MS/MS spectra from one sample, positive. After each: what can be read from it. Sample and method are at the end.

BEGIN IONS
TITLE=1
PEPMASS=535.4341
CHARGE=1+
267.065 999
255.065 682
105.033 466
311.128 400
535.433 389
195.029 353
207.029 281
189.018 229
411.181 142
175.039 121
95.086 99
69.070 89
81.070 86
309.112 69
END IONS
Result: Fragments with one fitting formula: 95.086 C7H11+, 81.070 C6H9+, 69.070 C5H9+. Elutes at 7.0 min.

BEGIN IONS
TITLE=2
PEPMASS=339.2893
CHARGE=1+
95.086 999 C7H11+
69.070 954 C5H9+
83.086 849 C6H11+
109.101 770 C8H13+
81.070 725 C6H9+
97.101 644 C7H13+
121.101 490
123.117 431 C9H15+
135.117 424
57.070 403 C4H9+
55.055 399 C4H7+
149.132 365 C11H17+ loss of C10H22O3
67.055 346 C5H7+
93.070 304 C7H9+
END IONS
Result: Best ion formula, uncertain: C21H39O3+. The call may need more than this one scan. Estimated probability 0.70. Elutes at 7.9 min.

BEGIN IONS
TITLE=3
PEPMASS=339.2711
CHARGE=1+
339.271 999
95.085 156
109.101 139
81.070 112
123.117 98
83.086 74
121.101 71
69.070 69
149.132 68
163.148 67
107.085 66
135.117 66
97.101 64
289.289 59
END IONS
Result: Candidate ion formulas, none certain: C21H39OS+, score 0.80. Assuming C21H39OS+: main product ions: 289.289 C21H37+, 163.148 C12H19+, 149.132 C11H17+, 123.117 C9H15+, 109.101 C8H13+, 107.085 C8H11+, 97.101 C7H13+, 95.085 C7H11+, 83.086 C6H11+, 81.070 C6H9+, 69.070 C5H9+. Elutes at 8.1 min.

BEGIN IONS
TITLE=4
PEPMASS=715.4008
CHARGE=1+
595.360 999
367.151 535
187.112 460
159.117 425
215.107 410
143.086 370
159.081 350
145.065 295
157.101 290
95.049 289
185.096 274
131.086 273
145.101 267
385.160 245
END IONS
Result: Fragments with one fitting formula: 157.101 C12H13+, 143.086 C11H11+, 131.086 C10H11+, 95.049 C6H7O+. Elutes at 8.1 min.

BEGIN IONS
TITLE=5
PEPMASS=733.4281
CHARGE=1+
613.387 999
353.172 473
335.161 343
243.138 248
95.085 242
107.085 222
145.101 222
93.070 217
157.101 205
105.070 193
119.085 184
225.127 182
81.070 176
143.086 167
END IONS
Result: Candidate ion formulas, none certain: C37H66O12P+, score 0.41; C42H62NaO9+, score 0.14. Fragments with one fitting formula: 157.101 C12H13+, 143.086 C11H11+, 119.085 C9H11+, 107.085 C8H11+, 105.070 C8H9+, 95.085 C7H11+, 93.070 C7H9+, 81.070 C6H9+. Elutes at 8.2 min.

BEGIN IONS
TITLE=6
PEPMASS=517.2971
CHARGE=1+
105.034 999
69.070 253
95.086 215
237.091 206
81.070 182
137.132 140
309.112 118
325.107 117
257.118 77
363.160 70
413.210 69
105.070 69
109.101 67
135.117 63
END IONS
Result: Fragments with one fitting formula: 137.132 C10H17+, 109.101 C8H13+, 105.070 C8H9+, 95.086 C7H11+, 81.070 C6H9+, 69.070 C5H9+. Elutes at 8.5 min.

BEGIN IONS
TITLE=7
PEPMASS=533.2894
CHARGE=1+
105.034 999 C7H5O+
309.112 302 C19H17O4+
147.044 217 C9H7O2+
243.174 169 C17H23O+
69.070 144 C5H9+
95.086 129 C7H11+
137.132 98 C10H17+
97.065 89 C6H9O+
175.111 83 C12H15O+
81.070 72 C6H9+
93.070 71 C7H9+
107.085 70 C8H11+
109.101 63 C8H13+
119.086 63 C9H11+
END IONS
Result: Ion C33H41O6+, likely [M+H]+ of C33H40O6; structure open. Estimated probability 0.76. Elutes at 8.3 min.

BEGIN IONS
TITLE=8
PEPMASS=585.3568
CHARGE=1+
309.112 999 C19H17O4+
105.034 633 C7H5O+
217.086 264 C13H13O3+
231.065 213 C13H11O4+
249.075 117 C13H13O5+
311.164 116 C20H23O3+
95.085 115 C7H11+
377.175 112 C24H25O4+
81.070 97 C6H9+
119.085 84 C9H11+
69.070 74 C5H9+
310.116 71
195.029 69 C9H7O5+
71.086 69 C5H11+
END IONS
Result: Best ion formula, uncertain: C38H49O5+. Estimated probability 0.53. Elutes at 8.6 min.

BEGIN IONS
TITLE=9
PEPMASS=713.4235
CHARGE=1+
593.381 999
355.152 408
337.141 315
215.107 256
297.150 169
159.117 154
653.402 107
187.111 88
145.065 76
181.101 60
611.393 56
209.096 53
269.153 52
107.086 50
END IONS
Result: Losses from the precursor: C2H4O2 to 653.402. Fragments with one fitting formula: 107.086 C8H11+. Elutes at 8.5 min.

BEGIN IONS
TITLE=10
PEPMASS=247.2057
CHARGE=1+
124.087 999
229.195 990 C17H25+ loss of H2O
247.206 901 precursor
159.117 157
133.101 134
173.133 133 C13H17+ loss of C4H10O
95.086 126 C7H11+ loss of C10H16O
121.101 122
109.101 115 C8H13+ loss of C9H14O
107.086 96 C8H11+ loss of C9H16O
147.117 94
119.086 84 C9H11+ loss of C8H16O
145.101 73
135.117 72
END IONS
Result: Ion formula C17H27O+; adduct and structure open. Estimated probability 1.00. Elutes at 8.5 min.
Chance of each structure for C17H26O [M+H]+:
CC(=O)CC1(C)C2CC3(CC=C2C)C(C)CCC13 (0.13)
CCC=CCC=CCC=CCC=CCCC(C)=O (in silico) (0.03)
not listed (0.84)

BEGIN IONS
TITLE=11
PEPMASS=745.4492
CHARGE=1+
369.167 999 C20H26NaO5+
625.407 813 C36H58NaO7+ loss of C4H8O4
387.178 560 C20H28NaO6+
685.426 164
215.106 115 C14H15O2+
159.117 98
95.085 62 C7H11+
359.183 62 C19H28NaO5+
187.112 61 C13H15O+
169.101 59 C13H13+
643.417 58 C36H60NaO8+ loss of C4H6O3
311.164 58 C20H23O3+
157.101 57 C12H13+
107.086 56 C8H11+
END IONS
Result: Best ion formula, uncertain: C40H66NaO11+. Estimated probability 0.57. Elutes at 8.2 min.

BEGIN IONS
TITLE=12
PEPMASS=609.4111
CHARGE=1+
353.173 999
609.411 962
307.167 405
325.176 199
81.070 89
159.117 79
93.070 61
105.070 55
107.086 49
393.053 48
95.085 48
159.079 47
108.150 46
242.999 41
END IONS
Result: Fragments with one fitting formula: 105.070 C8H9+, 93.070 C7H9+, 81.070 C6H9+. Elutes at 8.9 min.

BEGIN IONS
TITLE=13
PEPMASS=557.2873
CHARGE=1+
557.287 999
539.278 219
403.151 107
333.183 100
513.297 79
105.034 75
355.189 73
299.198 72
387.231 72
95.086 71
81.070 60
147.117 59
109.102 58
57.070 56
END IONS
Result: Losses from the precursor: H2O to 539.278, CO2 to 513.297. Fragments with one fitting formula: 109.102 C8H13+, 95.086 C7H11+, 81.070 C6H9+, 57.070 C4H9+. Elutes at 8.5 min.

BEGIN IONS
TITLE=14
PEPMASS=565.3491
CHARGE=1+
565.351 999 precursor
271.095 187 C14H16NaO4+
509.286 128 C29H42NaO6+ loss of C4H8
105.033 116 C7H5O+
95.085 83 C7H11+
81.070 65 C6H9+
121.101 64
395.219 60 C23H32NaO4+ loss of C10H18O2
394.212 55 C23H31NaO4+•
181.120 48 C9H18NaO2+
325.141 48 C18H22NaO4+
429.222 45
107.085 43 C8H11+
119.085 41 C9H11+
END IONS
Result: Ion C33H50NaO6+, likely [M+Na]+ of C33H50O6; structure open. This ion alone may not settle the call. Estimated probability 0.76. Elutes at 7.1 min.

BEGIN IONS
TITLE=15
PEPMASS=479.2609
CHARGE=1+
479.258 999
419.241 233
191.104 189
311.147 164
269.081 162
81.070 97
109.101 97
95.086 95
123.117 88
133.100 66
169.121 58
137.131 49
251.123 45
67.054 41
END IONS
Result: Losses from the precursor: C2H4O2 to 419.241. Fragments with one fitting formula: 123.117 C9H15+, 109.101 C8H13+, 95.086 C7H11+, 81.070 C6H9+, 67.054 C5H7+. Elutes at 7.1 min.

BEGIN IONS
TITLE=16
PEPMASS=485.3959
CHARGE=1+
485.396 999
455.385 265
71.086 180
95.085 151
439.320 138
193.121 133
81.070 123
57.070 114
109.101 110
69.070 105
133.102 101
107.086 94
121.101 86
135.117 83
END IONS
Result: Candidate ion formulas, none certain: C27H53N2O5+, score 0.14. Losses from the precursor: CH2O to 455.385. Fragments with one fitting formula: 109.101 C8H13+, 107.086 C8H11+, 95.085 C7H11+, 81.070 C6H9+, 71.086 C5H11+, 69.070 C5H9+, 57.070 C4H9+. Elutes at 7.3 min.

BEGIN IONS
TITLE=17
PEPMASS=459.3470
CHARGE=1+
199.060 999
95.085 968 C7H11+
149.024 776 C8H5O3+
109.101 775 C8H13+
149.133 760 C11H17+
81.070 567 C6H9+
123.117 520 C9H15+
143.107 497 C8H15O2+
121.101 441
107.086 426 C8H11+
163.148 394 C12H19+
135.117 367
177.164 335 C13H21+
69.070 326 C5H9+
END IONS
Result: Best ion formula, uncertain: C29H47O4+. Estimated probability 0.78. Elutes at 8.5 min.

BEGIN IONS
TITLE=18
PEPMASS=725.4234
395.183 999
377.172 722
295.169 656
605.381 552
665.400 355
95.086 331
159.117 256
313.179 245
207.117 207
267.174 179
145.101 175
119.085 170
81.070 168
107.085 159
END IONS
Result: Candidate ion formulas, none certain: C40H62NaO10+, score 0.29. Fragments with one fitting formula: 119.085 C9H11+, 107.085 C8H11+, 95.086 C7H11+, 81.070 C6H9+. Elutes at 8.8 min.

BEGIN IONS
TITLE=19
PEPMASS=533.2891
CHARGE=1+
309.112 999 C19H17O4+
105.033 417 C7H5O+
231.065 130 C13H11O4+
249.076 63 C13H13O5+
69.070 59 C5H9+
217.086 56 C13H13O3+
319.133 40
377.175 31
123.117 27
373.202 26
271.133 19
81.070 18
228.115 17
465.227 16
END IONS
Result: Best ion formula, uncertain: C33H41O6+. Estimated probability 0.55. Elutes at 7.2 min.

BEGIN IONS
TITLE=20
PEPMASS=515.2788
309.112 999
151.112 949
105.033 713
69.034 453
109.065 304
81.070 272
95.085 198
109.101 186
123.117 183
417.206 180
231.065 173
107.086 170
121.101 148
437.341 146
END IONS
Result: Candidate ion formulas, none certain: C33H39O5+, score 0.78. Assuming C33H39O5+: fragment formulas: 417.206 C27H29O4+, 309.112 C19H17O4+, 231.065 C13H11O4+, 151.112 C10H15O+, 123.117 C9H15+, 109.101 C8H13+, 109.065 C7H9O+, 107.086 C8H11+, 105.033 C7H5O+, 95.085 C7H11+, 81.070 C6H9+, 69.034 C4H5O+. Elutes at 7.7 min.

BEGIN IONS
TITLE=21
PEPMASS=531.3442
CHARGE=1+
531.344 999 precursor
513.333 464 C30H50KO4+ loss of H2O
271.094 301 C11H20KO5+
339.156 155 C16H28KO5+ loss of C14H24
351.157 148 C17H28KO5+ loss of C13H24
394.214 120
395.218 116 C20H36KO5+ loss of C10H16
270.087 108
475.281 93 C26H44KO5+ loss of C4H8
123.117 80 C9H15+
445.271 63 C25H42KO4+ loss of C5H10O
375.195 60
389.210 58
307.131 57 C15H24KO4+
END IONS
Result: Ion C30H52KO5+, likely [M+K]+ of C30H52O5; structure open. This ion alone may not settle the call. Estimated probability 0.71. Elutes at 8.7 min.

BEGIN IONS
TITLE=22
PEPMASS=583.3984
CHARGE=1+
175.112 999 C12H15O+
81.070 810 C6H9+
311.164 624 C20H23O3+
95.086 623 C7H11+
203.106 523 C13H15O2+
173.096 423 C12H13O+
119.085 417 C9H11+
265.159 409 C19H21O+
107.086 402 C8H11+
157.101 389 C12H13+
145.101 383
329.175 382 C20H25O4+
185.096 380 C13H13O+
69.070 370 C5H9+
END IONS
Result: Ion C36H55O6+, likely [M+H]+ of C36H54O6; structure open. Estimated probability 0.78. Elutes at 7.6 min.

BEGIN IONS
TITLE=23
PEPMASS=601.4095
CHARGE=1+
159.117 999
187.112 984 C13H15O+
185.096 957 C13H13O+
145.101 659
95.049 632 C6H7O+
157.101 618 C12H13+
131.086 565 C10H11+
159.080 437 C11H11O+
105.070 403 C8H9+
119.086 390 C9H11+
363.179 368 C20H27O6+
107.085 356 C8H11+
215.107 342 C14H15O2+
345.170 342 C20H25O5+
END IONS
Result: Best ion formula, uncertain: C36H57O7+. Estimated probability 0.85. Elutes at 8.7 min.

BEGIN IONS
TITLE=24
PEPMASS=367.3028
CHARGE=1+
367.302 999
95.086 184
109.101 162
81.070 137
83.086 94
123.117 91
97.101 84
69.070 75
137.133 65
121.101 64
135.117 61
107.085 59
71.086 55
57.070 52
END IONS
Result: Candidate ion formulas, none certain: C23H43OS+, score 0.35. Fragments with one fitting formula: 137.133 C10H17+, 123.117 C9H15+, 109.101 C8H13+, 107.085 C8H11+, 97.101 C7H13+, 95.086 C7H11+, 83.086 C6H11+, 81.070 C6H9+, 71.086 C5H11+, 69.070 C5H9+, 57.070 C4H9+. Elutes at 8.8 min.

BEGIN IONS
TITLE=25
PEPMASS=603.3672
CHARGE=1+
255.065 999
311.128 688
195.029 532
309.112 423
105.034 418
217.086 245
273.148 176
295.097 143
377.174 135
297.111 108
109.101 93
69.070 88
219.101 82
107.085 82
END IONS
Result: Candidate ion formulas, none certain: C38H51O6+, score 0.74. The first would be C38H50O6 as [M+H]+. Assuming C38H51O6+: fragments: 377.174 C24H25O4+, 311.128 C19H19O4+, 309.112 C19H17O4+, 297.111 C18H17O4+, 295.097 C18H15O4+, 273.148 C17H21O3+, 255.065 C15H11O4+, 219.101 C13H15O3+, 217.086 C13H13O3+, 195.029 C9H7O5+, 109.101 C8H13+, 107.085 C8H11+, 105.034 C7H5O+, 69.070 C5H9+. Elutes at 7.8 min.

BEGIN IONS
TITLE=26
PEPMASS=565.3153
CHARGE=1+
105.034 999 C7H5O+
325.107 662 C19H17O5+
81.070 559 C6H9+
95.086 510 C7H11+
397.164 283 C23H25O6+ loss of C11H20O
379.154 282 C23H23O5+ loss of C11H22O2
137.132 258 C10H17+
69.070 173 C5H9+
67.055 76 C5H7+
309.111 71 C19H17O4+
351.160 69 C22H23O4+
57.070 63 C4H9+
109.101 59 C8H13+
321.112 58 C20H17O4+
END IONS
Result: Best ion formula, uncertain: C34H45O7+. Estimated probability 0.80. Elutes at 7.5 min.

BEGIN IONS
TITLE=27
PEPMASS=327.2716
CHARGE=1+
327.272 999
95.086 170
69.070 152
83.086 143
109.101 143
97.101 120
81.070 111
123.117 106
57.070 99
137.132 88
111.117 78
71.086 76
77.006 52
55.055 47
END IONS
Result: Candidate ion formulas, none certain: C20H39OS+, score 0.09. Fragments with one fitting formula: 137.132 C10H17+, 123.117 C9H15+, 111.117 C8H15+, 109.101 C8H13+, 97.101 C7H13+, 95.086 C7H11+, 83.086 C6H11+, 81.070 C6H9+, 71.086 C5H11+, 69.070 C5H9+. Elutes at 7.8 min.

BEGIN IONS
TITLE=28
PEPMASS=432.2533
308.128 999 C19H18NO3+ loss of C9H16
364.193 306
348.160 160 C22H22NO3+ loss of C6H12
363.184 156
123.117 153 C9H15+
320.128 151 C20H18NO3+ loss of C8H16
310.115 90
292.096 79 C18H14NO3+ loss of C10H20
124.120 62
105.033 52 C7H5O+
309.112 41
376.191 36
81.070 35
69.070 29
END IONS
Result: Best ion formula, uncertain: C28H34NO3+. Estimated probability 0.57. Elutes at 7.4 min.

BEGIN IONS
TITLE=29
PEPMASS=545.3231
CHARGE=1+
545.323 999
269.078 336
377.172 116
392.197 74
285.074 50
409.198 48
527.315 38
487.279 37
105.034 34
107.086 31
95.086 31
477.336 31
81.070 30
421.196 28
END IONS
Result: Candidate ion formulas, none certain: C25H50N2NaO7S+, score 0.09. Fragments with one fitting formula: 107.086 C8H11+, 95.086 C7H11+, 81.070 C6H9+. Elutes at 8.3 min.

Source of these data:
Source given for the study: environmental samples
Acquired on: Q Exactive
Method: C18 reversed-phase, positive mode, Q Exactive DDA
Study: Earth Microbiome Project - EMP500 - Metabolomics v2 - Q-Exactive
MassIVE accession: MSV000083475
